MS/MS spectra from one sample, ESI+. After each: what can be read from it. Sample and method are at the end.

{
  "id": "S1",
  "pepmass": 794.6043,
  "peaks": [[184.073,999,"C5H15NO4P+"],[794.603,246,"C46H85NO7P+ precursor"],[185.075,135],[125.001,85,"C2H6O4P+"],[146.984,68,"C4H4O4P+"],[790.536,49],[774.753,37],[521.697,35],[600.560,34],[652.557,33]]
}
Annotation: Likely the lipid PC O-38:5 (C46H84NO7P, [M+H]+). RT 539 s.

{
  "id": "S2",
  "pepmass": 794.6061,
  "peaks": [[184.073,999,"C5H15NO4P+"],[794.608,190,"C46H85NO7P+ precursor"],[185.079,61],[146.982,55],[86.097,45,"C5H12N+"],[186.079,34],[777.476,32],[790.467,30]]
}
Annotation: Likely the lipid PC O-38:5 (C46H84NO7P, [M+H]+). RT 537 s.

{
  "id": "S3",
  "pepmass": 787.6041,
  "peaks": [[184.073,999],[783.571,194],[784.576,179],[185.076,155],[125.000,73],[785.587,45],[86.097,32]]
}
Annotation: The ion is C44H85NO8P+. Class: Glycerophospholipids. The selected precursor is its M+1 isotope peak. RT 546 s.

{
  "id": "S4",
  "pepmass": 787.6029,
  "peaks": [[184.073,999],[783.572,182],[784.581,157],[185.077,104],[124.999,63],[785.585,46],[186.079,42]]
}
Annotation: The ion is C44H85NO8P+. Class: Glycerophospholipids. The selected precursor is its M+1 isotope peak. RT 554 s.

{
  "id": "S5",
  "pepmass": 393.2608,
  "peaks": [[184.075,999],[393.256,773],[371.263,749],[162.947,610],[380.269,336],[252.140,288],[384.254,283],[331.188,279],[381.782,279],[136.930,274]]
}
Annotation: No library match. No formula scored well. RT 553 s.

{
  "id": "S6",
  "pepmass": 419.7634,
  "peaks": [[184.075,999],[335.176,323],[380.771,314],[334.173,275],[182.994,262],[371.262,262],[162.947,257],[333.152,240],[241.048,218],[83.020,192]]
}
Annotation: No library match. No formula scored well. RT 545 s.

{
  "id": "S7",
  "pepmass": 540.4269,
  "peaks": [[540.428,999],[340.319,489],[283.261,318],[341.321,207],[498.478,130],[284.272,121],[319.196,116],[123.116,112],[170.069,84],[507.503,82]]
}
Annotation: Ion formula probably C31H58NO6+. RT 539 s.

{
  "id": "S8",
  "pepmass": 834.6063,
  "peaks": [[184.073,999,"C5H15NO4P+"],[832.596,202],[834.602,121,"C48H85NO8P+ precursor"],[146.987,73],[832.646,66],[830.510,64],[86.096,49,"C5H12N+"],[502.314,47],[279.018,43],[503.337,42]]
}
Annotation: Ion C48H85NO8P+, likely [M+H]+ of C48H84NO8P; structure open. Class: Glycerophospholipids. A better scan would help confirm this. RT 553 s.

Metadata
Acquired on: maXis 4G
Study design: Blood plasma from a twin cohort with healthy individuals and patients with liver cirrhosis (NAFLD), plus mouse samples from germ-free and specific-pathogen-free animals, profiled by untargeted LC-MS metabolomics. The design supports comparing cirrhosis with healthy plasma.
This injection: run type: blank
Study: Nobel twin study blood plasma
Tags: blood, serum, twins, NAFLD, Cirrhosis
Repository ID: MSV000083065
